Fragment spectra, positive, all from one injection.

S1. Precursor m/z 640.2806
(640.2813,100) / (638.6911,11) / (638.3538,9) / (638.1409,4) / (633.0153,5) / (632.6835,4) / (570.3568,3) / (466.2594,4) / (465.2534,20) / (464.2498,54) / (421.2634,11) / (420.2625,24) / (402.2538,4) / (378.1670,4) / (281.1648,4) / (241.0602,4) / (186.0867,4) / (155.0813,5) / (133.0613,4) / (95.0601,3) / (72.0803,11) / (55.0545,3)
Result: Mass differences fit C6H8O6 to 464.2498. By mass alone: 95.0601 C5H7N2+, 72.0803 C4H10N+. It comes off at 422 s. Energy setting: 20.

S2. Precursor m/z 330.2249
(330.2239,68) precursor / (254.1457,16) / (253.1450,15) / (161.1052,16) / (158.0947,52) C11H12N+ / (155.0893,17) / (154.0850,100) C8H12NO2+ / (151.1109,16) C10H15O+ / (145.1030,19) / (123.1152,17) C9H15+ / (110.1038,15) / (109.1000,15) C8H13+ / (106.0632,15) / (85.0269,32) C4H5O2+ / (84.0451,16) / (81.0694,16) C6H9+ / (72.0799,15) C4H10N+ / (60.0798,31) C3H10N+ / (57.0330,33) C3H5O+ / (55.0533,18) C4H7+ / (53.0026,18) C3HO+ / (45.0339,32) C2H5O+
Result: Ion formula probably C17H32NO5+. A better scan would help confirm this. Confidence 0.77. It comes off at 425 s. Energy setting: 20.

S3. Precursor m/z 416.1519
(326.0550,6) / (284.0935,6) / (237.1071,8) / (224.1010,9) / (223.0943,100) C12H15O4+ / (221.0631,6) C8H13O7+ / (193.0847,7) C11H13O3+ / (163.0739,30) C10H11O2+ / (163.0365,7) / (147.0802,6) C10H11O+ / (145.0633,6) C10H9O+ / (141.0175,13) C6H5O4+ / (137.0578,14) C8H9O2+ / (131.0477,53) C9H7O+ / (127.0546,7) / (107.0493,6) C7H7O+ / (103.0522,15) / (95.0118,7) C5H3O2+ / (60.0804,8) / (56.9714,6) / (55.0532,6) C4H7+ / (45.0332,8) C2H5O+
Result: C18H26NO10+; most likely C18H22O10 as [M+NH4]+. No structure assigned. Likely class: Organooxygen compounds. A better scan would help confirm this. Confidence 0.92. It comes off at 424 s. Energy setting: 20.
Chance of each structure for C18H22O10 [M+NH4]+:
COc1cc(CC2CCC(=O)O2)ccc1OC1OC(C(=O)O)C(O)C(O)C1O: 22%
COc1ccc(CC2CCC(=O)O2)cc1OC1OC(C(=O)O)C(O)C(O)C1O: 7%
something else: 71%

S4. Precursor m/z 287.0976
(287.1009,32) precursor / (270.0729,10) / (242.0754,11) / (241.1531,11) / (144.1002,21) C7H14NO2+ / (130.0496,12) C5H8NO3+ / (123.0522,17) C4H8N2NaO+ / (121.0985,12) / (116.0692,15) C5H10NO2+ / (88.0396,10) C3H6NO2+ / (86.0962,10) C5H12N+ / (72.0808,39) C4H10N+ / (70.0642,28) C4H8N+ / (65.0393,15) / (60.0812,21) C3H10N+ / (58.0647,10) C3H8N+ / (55.0541,100) C4H7+ / (55.0180,12) C3H3O+ / (45.0328,23) C2H5O+ / (44.0489,15) C2H6N+ / (43.0546,12) C3H7+ / (43.0177,18) C2H3O+
Result: Ion formula probably C13H16N2NaO4+. This ion alone may not settle the call. Confidence 0.74. It comes off at 426 s. Energy setting: 20.

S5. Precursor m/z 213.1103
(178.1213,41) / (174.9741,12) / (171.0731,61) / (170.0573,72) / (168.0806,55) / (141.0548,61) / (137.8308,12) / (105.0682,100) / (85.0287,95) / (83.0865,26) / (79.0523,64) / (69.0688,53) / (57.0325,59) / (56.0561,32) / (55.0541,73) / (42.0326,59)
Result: Ion formula probably C11H17O4+. A better scan would help confirm this. It comes off at 426 s. Energy setting: 20.

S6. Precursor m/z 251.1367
(206.1003,36) / (191.0662,38) / (180.1066,32) / (162.1105,47) C7H16NO3+ / (148.1125,31) / (144.1007,32) C7H14NO2+ / (143.0930,43) / (132.0778,30) / (118.0273,31) C7H4NO+ / (109.0637,35) C7H9O+ / (105.0314,30) / (91.0534,49) C7H7+ / (85.0667,30) / (82.0643,48) C5H8N+ / (81.0694,35) C6H9+ / (69.0687,100) C5H9+ / (61.0101,46) / (59.0729,31) / (55.0547,42) C4H7+ / (53.0379,57) C4H5+ / (43.0182,48) C2H3O+ / (41.0384,75) C3H5+
Result: [M+H]+ of C13H18N2O3; a weak lead is COc1cc(C=CC(=O)NCCCN)ccc1O or something close to it. Likely class: Cinnamic acids and derivatives. A better scan would help confirm this. Confidence 0.51. It comes off at 426 s. Energy setting: 20.
Chance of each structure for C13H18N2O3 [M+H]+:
COc1cc(C=CC(=O)NCCCN)ccc1O: 34%
something else: 66%

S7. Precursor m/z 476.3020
(476.3032,5) precursor / (461.2783,3) / (460.2784,7) / (459.2762,20) C20H43O11+ / (371.2235,3) / (298.0864,4) / (297.0849,13) / (265.1603,3) / (239.0679,3) / (221.1353,6) / (201.1234,3) / (182.1168,3) / (177.1093,8) / (175.0943,5) C8H15O4+ / (147.0896,3) / (133.0849,12) C6H13O3+ / (128.0023,3) / (89.0598,5) C4H9O2+ / (60.0438,3) / (45.0334,100) C2H5O+ / (43.0535,3) / (42.0335,3)
Result: [M+NH4]+ of C20H42O11; best candidate, uncertain: decaethylene glycol, OCCOCCOCCOCCOCCOCCOCCOCCOCCOCCO. Likely class: Organooxygen compounds. Confidence 0.63. It comes off at 422 s. Energy setting: 20.
Chance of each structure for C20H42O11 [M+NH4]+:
decaethylene glycol, OCCOCCOCCOCCOCCOCCOCCOCCOCCOCCO: 63%
something else: 37%

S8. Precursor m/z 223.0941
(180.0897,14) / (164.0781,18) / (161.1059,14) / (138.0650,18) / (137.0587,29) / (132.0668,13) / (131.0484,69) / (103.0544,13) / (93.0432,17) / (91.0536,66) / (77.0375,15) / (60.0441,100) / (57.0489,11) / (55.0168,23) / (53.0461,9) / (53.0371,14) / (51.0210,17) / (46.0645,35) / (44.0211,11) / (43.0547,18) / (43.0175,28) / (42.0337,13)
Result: Ion formula probably C12H15O4+. May be an in-source fragment. Much of the strong signal is not assigned to this ion. It comes off at 423 s. Energy setting: 20.

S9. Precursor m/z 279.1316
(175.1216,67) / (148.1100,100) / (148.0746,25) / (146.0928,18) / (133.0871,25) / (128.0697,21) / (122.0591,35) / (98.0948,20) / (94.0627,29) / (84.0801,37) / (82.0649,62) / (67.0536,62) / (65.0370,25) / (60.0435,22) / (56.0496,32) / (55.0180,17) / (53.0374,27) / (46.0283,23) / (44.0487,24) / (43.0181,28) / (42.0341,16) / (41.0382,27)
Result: By mass alone: 128.0697 C6H10NO2+, 122.0591 C7H8NO+, 84.0801 C5H10N+, 82.0649 C5H8N+, 67.0536 C5H7+, 60.0435 C2H6NO+, 55.0180 C3H3O+, 44.0487 C2H6N+, 42.0341 C2H4N+, 41.0382 C3H5+. Often a marker: 84.0801 (lysine or pipecolate immonium); isomers are possible. It comes off at 424 s. Energy setting: 20.

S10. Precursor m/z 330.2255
(330.2242,51) precursor / (268.1161,7) / (253.1396,10) / (183.1126,10) / (158.0938,7) / (155.0869,10) / (155.0677,12) / (154.0851,100) C8H12NO2+ / (153.0750,8) C5H13O5+ / (151.1088,8) / (149.0571,7) / (95.0120,8) C5H3O2+ / (85.0273,22) C4H5O2+ / (70.0666,7) / (60.0809,32) C3H10N+ / (58.0641,10) C3H8N+ / (57.0338,21) C3H5O+ / (55.0540,17) C4H7+ / (45.0557,9) / (45.0331,17) C2H5O+ / (44.0501,22) C2H6N+ / (43.0172,11) C2H3O+
Result: Ion formula probably C17H32NO5+. A better scan would help confirm this. Confidence 0.79. It comes off at 424 s. Energy setting: 20.

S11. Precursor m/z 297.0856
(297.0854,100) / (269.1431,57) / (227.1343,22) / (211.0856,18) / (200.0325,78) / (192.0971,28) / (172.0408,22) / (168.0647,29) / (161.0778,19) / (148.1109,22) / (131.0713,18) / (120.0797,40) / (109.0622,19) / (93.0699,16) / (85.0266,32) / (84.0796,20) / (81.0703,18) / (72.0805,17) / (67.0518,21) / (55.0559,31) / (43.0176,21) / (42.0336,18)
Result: Mass differences fit C3H2O3 to 211.0856. By mass alone: 168.0647 C8H10NO3+, 72.0805 C4H10N+, 43.0176 C2H3O+, 42.0336 C2H4N+. It comes off at 423 s. Energy setting: 20.

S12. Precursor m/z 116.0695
(90.0443,12) / (70.0651,100) C4H8N+ / (62.0420,5) / (51.9992,5) / (50.0146,21) C4H2+•
Result: C5H10NO2+; most likely C5H9NO2 as [M+H]+. No structure assigned. Likely class: Carboxylic acids and derivatives. Confidence 0.75. It comes off at 424 s. Energy setting: 20.
Chance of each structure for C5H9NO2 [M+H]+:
Proline, O=C(O)C1CCCN1: 26%
Allylglycine, C=CCC(N)C(=O)O: 5%
something else: 69%

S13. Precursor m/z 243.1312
(164.0702,13) C9H10NO2+ / (161.0938,14) / (152.1049,13) C9H14NO+ / (147.0757,20) C5H11N2O3+ / (132.0997,13) / (130.0488,39) C5H8NO3+ / (129.0668,13) / (128.0588,13) / (124.0394,14) C6H6NO2+ / (121.1004,16) C9H13+ / (109.0283,34) C6H5O2+ / (86.0960,33) C5H12N+ / (84.0435,69) C4H6NO+ / (72.0799,15) C4H10N+ / (70.0722,17) / (56.0489,61) C3H6N+ / (56.0112,16) / (55.0176,48) C3H3O+ / (54.0084,17) / (53.0380,49) C4H5+ / (44.0493,13) C2H6N+ / (41.0383,100) C3H5+
Result: Ion formula probably C11H19N2O4+. Likely class: Carboxylic acids and derivatives. Confidence 0.80. It comes off at 426 s. Energy setting: 20.

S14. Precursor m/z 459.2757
(459.2773,4) precursor / (397.2079,3) / (367.1935,3) / (283.0771,4) / (267.1183,4) / (265.1082,3) / (223.0945,7) C12H15O4+ / (215.1435,3) / (207.0473,4) / (189.0377,4) / (180.0690,3) / (175.0470,3) / (167.0715,3) / (163.0958,4) C7H15O4+ / (133.0870,6) / (131.0488,6) C9H7O+ / (105.0314,4) / (103.0380,7) C4H7O3+ / (89.0580,3) / (61.0387,5) / (45.0333,100) C2H5O+ / (43.0165,3)
Result: Likely decaethylene glycol, OCCOCCOCCOCCOCCOCCOCCOCCOCCOCCO or a close isomer (C20H42O11, [M+H]+). Likely class: Organooxygen compounds. Confidence 0.74. It comes off at 425 s. Energy setting: 20.
Chance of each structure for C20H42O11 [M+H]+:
decaethylene glycol, OCCOCCOCCOCCOCCOCCOCCOCCOCCOCCO: 49%
something else: 51%

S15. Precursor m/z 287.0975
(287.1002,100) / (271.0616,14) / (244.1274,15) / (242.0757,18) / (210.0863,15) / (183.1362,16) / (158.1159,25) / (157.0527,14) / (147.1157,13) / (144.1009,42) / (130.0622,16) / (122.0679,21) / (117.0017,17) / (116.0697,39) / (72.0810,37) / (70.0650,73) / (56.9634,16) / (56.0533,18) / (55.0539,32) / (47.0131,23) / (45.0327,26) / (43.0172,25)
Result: By mass alone: 144.1009 C7H14NO2+, 116.0697 C5H10NO2+, 70.0650 C4H8N+, 55.0539 C4H7+, 45.0327 C2H5O+, 43.0172 C2H3O+. Often a marker: 70.0650 (proline immonium); isomers are possible. Ranked ion formulas (unconfirmed): C13H16N2NaO4+, score 0.19. It comes off at 426 s. Energy setting: 20.

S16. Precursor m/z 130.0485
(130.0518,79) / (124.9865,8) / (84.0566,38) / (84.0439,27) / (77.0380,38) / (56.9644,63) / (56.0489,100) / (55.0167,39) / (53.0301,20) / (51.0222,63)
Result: Mass differences fit CH2O2 to 84.0439, C2H2O3 to 56.0489, C2H5NO2 to 55.0167. By mass alone: 84.0439 C4H6NO+, 77.0380 C6H5+, 56.0489 C3H6N+, 51.0222 C4H3+. Often a marker: 84.0439 (glutamate or glutamine fragment); isomers are possible. It comes off at 426 s. Energy setting: 20.

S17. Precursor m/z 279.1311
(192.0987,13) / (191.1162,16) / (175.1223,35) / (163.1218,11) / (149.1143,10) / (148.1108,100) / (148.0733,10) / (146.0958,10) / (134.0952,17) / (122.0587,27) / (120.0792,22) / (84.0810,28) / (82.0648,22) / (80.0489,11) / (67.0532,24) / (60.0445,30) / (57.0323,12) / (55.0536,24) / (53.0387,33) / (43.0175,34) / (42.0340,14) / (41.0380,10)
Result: By mass alone: 163.1218 C10H15N2+, 148.1108 C10H14N+, 134.0952 C9H12N+, 122.0587 C7H8NO+, 82.0648 C5H8N+, 80.0489 C5H6N+, 67.0532 C5H7+, 55.0536 C4H7+, 53.0387 C4H5+, 43.0175 C2H3O+, 42.0340 C2H4N+, 41.0380 C3H5+. It comes off at 426 s. Energy setting: 20.

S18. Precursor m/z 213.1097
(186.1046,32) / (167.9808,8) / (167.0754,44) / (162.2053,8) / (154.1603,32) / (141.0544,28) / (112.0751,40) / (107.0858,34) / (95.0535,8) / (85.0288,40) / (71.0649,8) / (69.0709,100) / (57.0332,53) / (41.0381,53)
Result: Ion formula probably C11H17O4+. A better scan would help confirm this. It comes off at 425 s. Energy setting: 20.

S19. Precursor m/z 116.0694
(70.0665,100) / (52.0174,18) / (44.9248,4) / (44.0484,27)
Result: C5H10NO2+; most likely C5H9NO2 as [M+H]+. No structure assigned. It comes off at 424 s. Energy setting: 20.

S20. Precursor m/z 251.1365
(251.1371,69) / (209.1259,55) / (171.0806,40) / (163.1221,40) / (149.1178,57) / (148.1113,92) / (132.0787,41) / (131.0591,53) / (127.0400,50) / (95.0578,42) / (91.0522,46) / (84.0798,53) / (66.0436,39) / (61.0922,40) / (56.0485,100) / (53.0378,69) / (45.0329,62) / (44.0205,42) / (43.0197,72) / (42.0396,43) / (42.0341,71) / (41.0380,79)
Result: Ion formula probably C13H19N2O3+. It comes off at 425 s. Energy setting: 20.

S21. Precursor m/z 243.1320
(227.0339,9) / (196.1679,10) / (161.1062,10) C10H13N2+ / (155.0722,9) / (133.1037,11) / (133.0625,10) / (132.0997,11) / (130.0479,39) C5H8NO3+ / (121.0743,14) C7H9N2+ / (119.0837,9) C9H11+ / (91.0532,14) C7H7+ / (86.0976,30) / (84.0439,82) C4H6NO+ / (83.0603,17) C4H7N2+ / (69.0689,30) C5H9+ / (58.0636,9) / (56.0490,80) C3H6N+ / (55.0539,10) C4H7+ / (44.0494,18) C2H6N+ / (43.0544,39) C3H7+ / (43.0172,18) C2H3O+ / (41.0381,100) C3H5+
Result: Ion formula probably C11H19N2O4+. Likely class: Carboxylic acids and derivatives. Confidence 0.85. It comes off at 426 s. Energy setting: 20.

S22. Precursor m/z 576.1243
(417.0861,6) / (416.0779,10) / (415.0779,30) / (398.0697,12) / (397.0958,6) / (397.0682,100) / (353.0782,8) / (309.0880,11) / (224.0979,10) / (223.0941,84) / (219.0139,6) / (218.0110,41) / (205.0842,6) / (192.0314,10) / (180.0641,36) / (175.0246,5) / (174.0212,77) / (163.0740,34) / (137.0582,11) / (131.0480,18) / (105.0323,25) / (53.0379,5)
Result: By mass alone: 105.0323 C7H5O+, 53.0379 C4H5+. Often a marker: 105.0323 (benzoyl); isomers are possible. It comes off at 424 s. Energy setting: 20.

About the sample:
Sample origin: Homo sapiens
MS platform: Bruker TIMS tof MS
Study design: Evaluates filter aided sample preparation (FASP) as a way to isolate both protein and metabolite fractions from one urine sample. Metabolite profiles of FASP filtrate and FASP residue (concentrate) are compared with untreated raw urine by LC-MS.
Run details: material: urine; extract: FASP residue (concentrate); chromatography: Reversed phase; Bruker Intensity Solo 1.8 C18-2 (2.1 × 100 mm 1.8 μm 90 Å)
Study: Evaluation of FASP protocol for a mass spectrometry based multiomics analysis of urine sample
